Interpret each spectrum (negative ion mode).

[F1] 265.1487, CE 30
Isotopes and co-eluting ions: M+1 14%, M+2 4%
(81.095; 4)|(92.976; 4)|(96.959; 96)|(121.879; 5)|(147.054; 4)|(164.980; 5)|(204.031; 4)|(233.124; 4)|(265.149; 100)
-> Ion formula C12H25O4S-; adduct and structure open. A better scan would help confirm this. tR 13.7 min.

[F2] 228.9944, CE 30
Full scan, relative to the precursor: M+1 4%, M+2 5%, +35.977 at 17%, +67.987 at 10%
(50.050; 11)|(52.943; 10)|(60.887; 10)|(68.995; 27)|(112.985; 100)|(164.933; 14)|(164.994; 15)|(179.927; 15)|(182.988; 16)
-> Best ion formula, uncertain: C4H3F6O4-. A better scan would help confirm this. tR 13.7 min.

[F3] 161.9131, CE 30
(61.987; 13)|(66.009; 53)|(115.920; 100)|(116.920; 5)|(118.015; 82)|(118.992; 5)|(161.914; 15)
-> Reads as inorganic or metal-containing ion. (p = 0.80) The spectrum may be mixed. tR 13.8 min.

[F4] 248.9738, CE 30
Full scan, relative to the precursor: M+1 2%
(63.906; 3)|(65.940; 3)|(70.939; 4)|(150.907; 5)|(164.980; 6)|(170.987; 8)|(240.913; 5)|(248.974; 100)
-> Reads as inorganic or metal-containing ion. (p = 0.65). tR 13.7 min.

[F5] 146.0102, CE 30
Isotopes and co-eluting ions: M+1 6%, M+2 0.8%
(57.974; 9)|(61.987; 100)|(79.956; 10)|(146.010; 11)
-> Reads as inorganic or metal-containing ion. (p = 0.80). tR 13.7 min.

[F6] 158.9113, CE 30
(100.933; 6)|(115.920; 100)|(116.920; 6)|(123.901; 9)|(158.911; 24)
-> Reads as inorganic or metal-containing ion. (p = 0.80) The spectrum may be mixed. tR 13.8 min.

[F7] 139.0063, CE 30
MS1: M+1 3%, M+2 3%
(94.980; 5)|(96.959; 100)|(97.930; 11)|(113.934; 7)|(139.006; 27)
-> C3H7O4S-; most likely C3H8O4S as [M-H]-. No structure assigned. tR 13.7 min.

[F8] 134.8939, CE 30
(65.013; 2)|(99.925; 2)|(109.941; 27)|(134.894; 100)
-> Reads as inorganic or metal-containing ion. (p = 0.80). tR 13.8 min.

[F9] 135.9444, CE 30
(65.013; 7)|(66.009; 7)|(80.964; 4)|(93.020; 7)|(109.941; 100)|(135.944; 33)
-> Reads as inorganic or metal-containing ion. A better scan would help confirm this. (p = 0.73) The spectrum may be mixed. tR 13.8 min.

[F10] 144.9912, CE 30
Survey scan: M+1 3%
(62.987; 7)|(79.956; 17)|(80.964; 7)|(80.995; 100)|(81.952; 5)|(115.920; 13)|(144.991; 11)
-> Reads as inorganic or metal-containing ion. (p = 0.80). tR 13.7 min.

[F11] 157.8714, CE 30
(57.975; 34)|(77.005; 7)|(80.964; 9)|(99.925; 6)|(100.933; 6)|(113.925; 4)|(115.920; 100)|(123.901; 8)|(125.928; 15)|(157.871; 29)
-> Reads as inorganic or metal-containing ion. (p = 0.80) The spectrum may be mixed. tR 13.8 min.

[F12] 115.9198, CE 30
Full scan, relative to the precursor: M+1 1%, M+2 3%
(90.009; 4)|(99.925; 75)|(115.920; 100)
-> Reads as inorganic or metal-containing ion. (p = 0.80). tR 13.8 min.

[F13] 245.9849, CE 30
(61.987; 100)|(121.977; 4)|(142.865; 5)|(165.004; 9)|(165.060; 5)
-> Reads as inorganic or metal-containing ion. (p = 0.80). tR 13.8 min.

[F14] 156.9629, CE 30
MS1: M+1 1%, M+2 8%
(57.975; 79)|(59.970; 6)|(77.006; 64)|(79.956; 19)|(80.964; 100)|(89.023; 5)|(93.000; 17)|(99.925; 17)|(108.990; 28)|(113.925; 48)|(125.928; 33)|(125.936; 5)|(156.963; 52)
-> Reads as inorganic or metal-containing ion. (p = 0.80). tR 13.7 min.

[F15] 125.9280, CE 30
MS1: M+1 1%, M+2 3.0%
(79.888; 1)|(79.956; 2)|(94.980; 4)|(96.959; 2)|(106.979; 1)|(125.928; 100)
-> Reads as inorganic or metal-containing ion. A better scan would help confirm this. (p = 0.78). tR 13.8 min.

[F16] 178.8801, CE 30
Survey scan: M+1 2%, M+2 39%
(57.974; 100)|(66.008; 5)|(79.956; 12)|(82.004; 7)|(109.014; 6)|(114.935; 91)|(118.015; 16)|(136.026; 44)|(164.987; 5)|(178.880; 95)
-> Reads as inorganic or metal-containing ion. (p = 0.80). tR 13.7 min.

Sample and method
Instrument: Thermo Q Exactive Orbitrap
Sample metadata: method: negative mode, reversed phase; run type: pooled QC; material: Cultured cells; chromatography: Reversed phase; Acquity UPLC HSS T3 (150 x 2.1mm,1.8um)
Project: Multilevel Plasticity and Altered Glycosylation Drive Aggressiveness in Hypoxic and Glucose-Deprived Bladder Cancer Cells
